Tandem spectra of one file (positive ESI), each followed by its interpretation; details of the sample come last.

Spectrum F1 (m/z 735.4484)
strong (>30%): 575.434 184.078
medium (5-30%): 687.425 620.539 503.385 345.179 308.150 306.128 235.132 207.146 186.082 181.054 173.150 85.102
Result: By mass alone: 85.102 C6H13+. Formula: undetermined. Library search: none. Elutes at 11.5 min.

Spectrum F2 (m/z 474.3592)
strong (>30%): 362.234 [C21H32NO4+ loss of C8H16] 316.228 [C20H30NO2+ loss of C9H18O2] 288.234 [C19H30NO+ loss of C10H18O3] 222.114 [C12H16NO3+] 160.115
medium (5-30%): 474.353 [C29H48NO4+ (precursor)] 472.338 363.238 317.234 289.235 250.109 [C13H16NO4+] 206.120 161.117 111.119
Result: Best ion formula, uncertain: C29H48NO4+. Elutes at 10.3 min.

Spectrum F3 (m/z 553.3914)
strong (>30%): 313.182
medium (5-30%): 553.390 [C30H58NaO5S+ (precursor)] 550.627 315.179 314.186 263.202 [C17H27O2+]
weak (<5%): 312.175
Result: Likely formula C30H58O5S ([M+Na]+, ion C30H58NaO5S+). Elutes at 10.9 min.
Structure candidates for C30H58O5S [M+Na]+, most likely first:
Didodecyl 3,3'-sulphinylbispropionate, CCCCCCCCCCCCOC(=O)CC[S+]([O-])CCC(=O)OCCCCCCCCCCCC 0.37
something else 0.63

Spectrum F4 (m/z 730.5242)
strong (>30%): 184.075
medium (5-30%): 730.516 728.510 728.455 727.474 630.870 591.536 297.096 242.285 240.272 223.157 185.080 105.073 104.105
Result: Ranked ion formulas (unconfirmed): C43H72NO8+ (61% of fragment height). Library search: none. Elutes at 10.4 min.

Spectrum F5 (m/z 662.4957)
strong (>30%): 662.497 [C37H69NNaO7+ (precursor)] 550.368 [C29H53NNaO7+ loss of C8H16]
medium (5-30%): 660.599 660.503 551.374 438.249 [C21H37NNaO7+] 420.309 337.202 [C19H29O5+] 308.183 264.268
weak (<5%): 449.306 336.186 212.186 153.097
Result: Best ion formula, uncertain: C37H69NNaO7+. Another ion of the same compound would help confirm this. Elutes at 11.0 min.

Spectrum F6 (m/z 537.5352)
strong (>30%): 282.281 [C18H36NO+]
medium (5-30%): 535.389 299.306 [C18H39N2O+] 283.283 281.294 [C18H37N2+]
weak (<5%): 492.247 423.276 361.142 301.319 285.184 284.006 264.269 [C18H34N+] 250.157 81.076
Result: Tentatively N-[2-(hexadecanoylamino)ethyl]hexadecanamide, CCCCCCCCCCCCCCCC(=O)NCCNC(=O)CCCCCCCCCCCCCCC or a related isomer (C34H68N2O2, [M+H]+). Elutes at 10.8 min.
Structure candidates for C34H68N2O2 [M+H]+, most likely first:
N-[2-(hexadecanoylamino)ethyl]hexadecanamide, CCCCCCCCCCCCCCCC(=O)NCCNC(=O)CCCCCCCCCCCCCCC 0.68
something else 0.32

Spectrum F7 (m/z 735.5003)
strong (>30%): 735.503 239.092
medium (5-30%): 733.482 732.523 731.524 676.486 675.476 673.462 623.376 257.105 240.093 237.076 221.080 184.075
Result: Mass differences fit C2H4O2 to 675.476. Formula: undetermined. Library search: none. Elutes at 11.0 min.

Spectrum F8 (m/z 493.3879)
strong (>30%): 493.388 [C28H54NaO5+ (precursor)] 381.263 [C20H38NaO5+ loss of C8H16]
medium (5-30%): 382.266 371.165 270.137 269.136 265.272 157.015
weak (<5%): 456.255 436.820 383.270 364.812 201.873 95.087
Result: Likely formula C28H54O5 ([M+Na]+, ion C28H54NaO5+). Elutes at 11.3 min.
Structure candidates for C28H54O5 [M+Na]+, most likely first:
2-ethylhexyl 6-[6-(2-ethylhexoxy)-6-oxohexoxy]hexanoate, CCCCC(CC)COC(=O)CCCCCOCCCCCC(=O)OCC(CC)CCCC 0.21
CCCCC(CC)COC(=O)CC(OCC(CC)CCCC)C(=O)OCC(CC)CCCC (in silico) 0.03
something else 0.76

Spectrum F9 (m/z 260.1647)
strong (>30%): 260.166 [C16H22NO2+ (precursor)] 188.072 [C11H10NO2+ loss of C5H12] 175.064
medium (5-30%): 204.122 189.073 186.049 176.070 147.069 146.063 145.040 131.084 116.051 95.954 64.965
Result: [M+H]+ of C16H21NO2; best candidate, uncertain: 2-heptyl-3-hydroxy-4(1H)-Quinolone, CCCCCCCc1nc2ccccc2c(O)c1O. Elutes at 10.8 min.
Structure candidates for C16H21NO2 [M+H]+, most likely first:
2-heptyl-3-hydroxy-4(1H)-Quinolone, CCCCCCCc1nc2ccccc2c(O)c1O 0.56
something else 0.44

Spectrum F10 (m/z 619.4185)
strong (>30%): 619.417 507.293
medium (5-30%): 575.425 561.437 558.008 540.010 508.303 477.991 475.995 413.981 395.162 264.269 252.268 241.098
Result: Mass differences fit CO2 to 575.425. Formula: undetermined. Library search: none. Elutes at 10.5 min.

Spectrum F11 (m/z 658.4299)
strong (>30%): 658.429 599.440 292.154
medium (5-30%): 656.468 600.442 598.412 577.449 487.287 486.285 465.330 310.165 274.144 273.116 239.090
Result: Mass differences fit C2H4O2 to 598.412. Formula: undetermined. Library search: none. Elutes at 9.9 min.

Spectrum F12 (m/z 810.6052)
strong (>30%): 184.076 [C12H10NO+]
medium (5-30%): 807.546 751.595 728.451 677.484 661.458 594.380 305.171 266.147 260.127 203.126 [C10H19O4+] 185.082 184.102 177.106
Result: Likely formula C46H84NO8P ([M+H]+, ion C46H85NO8P+). Class: Glycerophospholipids. Elutes at 11.7 min.

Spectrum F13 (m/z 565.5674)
strong (>30%): 310.312 [C20H40NO+] 282.281 [C18H36NO+]
medium (5-30%): 425.409 [C26H53N2O2+ loss of C10H20] 328.345 327.337 [C20H43N2O+] 311.315 309.786 309.329 [C20H41N2+] 299.306 [C18H39N2O+] 284.279 283.284 281.295 [C18H37N2+] 280.155 227.114
Result: Likely N-[2-(hexadecanoylamino)ethyl]octadecanamide, CCCCCCCCCCCCCCCCCC(=O)NCCNC(=O)CCCCCCCCCCCCCCC or a close isomer (C36H72N2O2, [M+H]+). Elutes at 10.3 min.
Structure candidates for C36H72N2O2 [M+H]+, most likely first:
N-[2-(hexadecanoylamino)ethyl]octadecanamide, CCCCCCCCCCCCCCCCCC(=O)NCCNC(=O)CCCCCCCCCCCCCCC 0.71
something else 0.29

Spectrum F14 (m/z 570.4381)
strong (>30%): 284.267 283.265 [C18H35O2+] 124.112 [C8H14N+]
medium (5-30%): 570.436 [C32H60NO7+ (precursor)] 433.254 356.315 [C21H42NO3+] 323.288 288.182 [C14H26NO5+] 256.157 [C13H22NO4+] 208.209 123.119 118.087 [C5H12NO2+] 115.084 115.042
Result: Best ion formula, uncertain: C32H60NO7+. Elutes at 11.0 min.

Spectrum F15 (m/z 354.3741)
strong (>30%): 354.373 [C23H48NO+ (precursor)] 284.296 [C18H38NO+ loss of C5H10]
medium (5-30%): 337.337 285.299 250.220 243.251 198.143 143.036 128.049 125.095 [C8H13O+] 117.114 115.966 102.092 [C5H12NO+] 52.074
Result: Likely formula C23H47NO ([M+H]+, ion C23H48NO+). Elutes at 10.2 min.
Structure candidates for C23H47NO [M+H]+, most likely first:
amylamine-C18:0, CCCCCCCCCCCCCCCCCC(=O)NCCCCC 0.05
N-octadecylpentanamide, CCCCCCCCCCCCCCCCCCNC(=O)CCCC 0.05
something else 0.90

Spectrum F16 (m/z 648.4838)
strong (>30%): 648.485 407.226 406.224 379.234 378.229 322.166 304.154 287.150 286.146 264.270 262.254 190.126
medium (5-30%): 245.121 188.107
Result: Formula: undetermined. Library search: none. Elutes at 10.9 min.

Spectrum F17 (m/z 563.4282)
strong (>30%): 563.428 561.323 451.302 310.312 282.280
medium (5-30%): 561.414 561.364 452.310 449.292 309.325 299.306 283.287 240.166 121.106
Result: Best ion formula, uncertain: C29H59N2O8+. This scan alone may not settle the call. Elutes at 11.4 min.

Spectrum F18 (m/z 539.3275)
strong (>30%): 498.285 497.280 [C28H43NaO4P+ loss of C3H6] 441.217 [C24H35NaO4P+ loss of C7H14] 282.280
medium (5-30%): 539.326 [C31H49NaO4P+ (precursor)] 537.418 500.275 499.281 442.219 327.074 [C16H17NaO4P+] 300.315 299.306 283.283 281.291
Result: Best ion formula, uncertain: C31H49NaO4P+. Another ion of the same compound would help confirm this. Elutes at 10.4 min.

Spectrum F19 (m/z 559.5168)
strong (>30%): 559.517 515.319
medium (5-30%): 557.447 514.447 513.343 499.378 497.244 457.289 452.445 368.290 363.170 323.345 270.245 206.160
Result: Best ion formula, uncertain: C34H68N2NaO2+. Another ion of the same compound would help confirm this. Elutes at 11.0 min.

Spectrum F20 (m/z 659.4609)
strong (>30%): 659.461 [C36H64N2NaO7+ (precursor)] 599.439 [C34H60N2NaO5+ loss of C2H4O2]
medium (5-30%): 600.442 578.454 577.457 547.334 [C28H48N2NaO7+ loss of C8H16] 466.334 465.332 443.326 417.277 [C24H37N2O4+] 381.272 354.210 353.207 269.151
Result: Likely formula C36H64N2O7 ([M+Na]+, ion C36H64N2NaO7+). Elutes at 9.8 min.

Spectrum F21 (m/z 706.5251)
strong (>30%): 706.527 [C41H72NO8+ (precursor)] 594.399 [C33H56NO8+ loss of C8H16]
medium (5-30%): 704.517 703.516 702.514 606.545 [C38H72NO4+ loss of C3O4] 595.404 548.388 482.274 [C25H40NO8+] 436.265 418.258 [C24H36NO5+] 370.157 352.141 [C17H22NO7+] 334.123
Result: Best ion formula, uncertain: C41H72NO8+. Elutes at 10.8 min.

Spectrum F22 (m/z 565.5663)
strong (>30%): 310.311 [C20H40NO+] 299.305 [C18H39N2O+] 282.280 [C18H36NO+]
medium (5-30%): 565.567 [C36H73N2O2+ (precursor)] 563.417 339.312 311.316 309.330 283.285 281.294 [C18H37N2+] 220.129 165.131 135.120 117.963
Result: Best ion formula, uncertain: C36H73N2O2+. Elutes at 11.1 min.
Structure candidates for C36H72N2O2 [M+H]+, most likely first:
N-[2-(hexadecanoylamino)ethyl]octadecanamide, CCCCCCCCCCCCCCCCCC(=O)NCCNC(=O)CCCCCCCCCCCCCCC 0.29
N-[4-(hexadecanoylamino)butyl]hexadecanamide, CCCCCCCCCCCCCCCC(=O)NCCCCNC(=O)CCCCCCCCCCCCCCC 0.04
something else 0.67

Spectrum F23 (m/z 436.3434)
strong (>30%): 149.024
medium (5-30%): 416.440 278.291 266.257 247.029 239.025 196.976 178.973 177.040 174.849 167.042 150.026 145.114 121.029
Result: Best ion formula, uncertain: C26H46NO4+. Much of the strong signal is not assigned to this ion. Elutes at 9.8 min.

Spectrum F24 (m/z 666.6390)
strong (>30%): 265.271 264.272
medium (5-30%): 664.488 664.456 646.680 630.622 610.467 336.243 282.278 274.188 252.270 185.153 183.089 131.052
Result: Best ion formula, uncertain: C42H84NO4+. Much of the strong signal is not assigned to this ion. Elutes at 10.4 min.

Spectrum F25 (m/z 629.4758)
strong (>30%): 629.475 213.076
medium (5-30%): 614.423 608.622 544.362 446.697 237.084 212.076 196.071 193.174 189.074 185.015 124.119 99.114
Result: Best ion formula, uncertain: C37H66NaO6+. This scan alone may not settle the call. Elutes at 11.2 min.

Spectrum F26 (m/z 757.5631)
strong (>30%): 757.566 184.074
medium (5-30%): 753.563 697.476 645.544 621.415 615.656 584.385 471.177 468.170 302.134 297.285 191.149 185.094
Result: A weak lead: PC 34:3, C42H78NO8P, [M+H]+. The selected precursor is its M+1 isotope peak. Elutes at 11.4 min.

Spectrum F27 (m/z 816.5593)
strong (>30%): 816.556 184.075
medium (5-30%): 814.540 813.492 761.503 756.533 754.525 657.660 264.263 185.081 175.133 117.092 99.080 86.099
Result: By mass alone: 117.092 C6H13O2+. Formula: undetermined. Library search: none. Elutes at 10.4 min.

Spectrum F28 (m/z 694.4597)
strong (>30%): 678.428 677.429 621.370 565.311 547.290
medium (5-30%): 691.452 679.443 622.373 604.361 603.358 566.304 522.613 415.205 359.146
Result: Mass differences fit NH3 to 677.429. Ranked ion formulas (unconfirmed): C37H64N3O9+ (77% of fragment height). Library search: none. Elutes at 11.1 min.

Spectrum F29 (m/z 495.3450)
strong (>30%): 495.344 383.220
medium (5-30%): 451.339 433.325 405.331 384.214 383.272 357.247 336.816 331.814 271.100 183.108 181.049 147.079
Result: Best ion formula, uncertain: C30H48NaO4+. Elutes at 10.5 min.

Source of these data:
Species named by the depositors: Homo sapiens
Mass spectrometer: maXis
Preparation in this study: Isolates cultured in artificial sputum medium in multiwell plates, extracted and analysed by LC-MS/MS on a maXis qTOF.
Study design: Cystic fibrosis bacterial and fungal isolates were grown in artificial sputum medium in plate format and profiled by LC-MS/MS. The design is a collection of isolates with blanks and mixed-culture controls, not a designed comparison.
Material: culture
Medium: artificial sputum medium
Title: CF Strains ASM Media
Keywords: Cystic Fibrosis, isolates, pathogen
